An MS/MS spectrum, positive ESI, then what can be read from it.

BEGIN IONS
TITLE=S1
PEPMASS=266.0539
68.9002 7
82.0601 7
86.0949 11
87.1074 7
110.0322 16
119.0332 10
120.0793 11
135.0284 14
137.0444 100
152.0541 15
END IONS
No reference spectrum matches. Tentative formulas, best first: C7H13N3O6P+ 0.12. By mass alone: 86.0949 C5H12N+. Retention 28 s.

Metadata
Organism listed for the study: Homo sapiens
MS platform: maXis
Preparation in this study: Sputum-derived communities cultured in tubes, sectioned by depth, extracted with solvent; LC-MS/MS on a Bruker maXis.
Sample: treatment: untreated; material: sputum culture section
Dataset: 3D WinCF Tubes
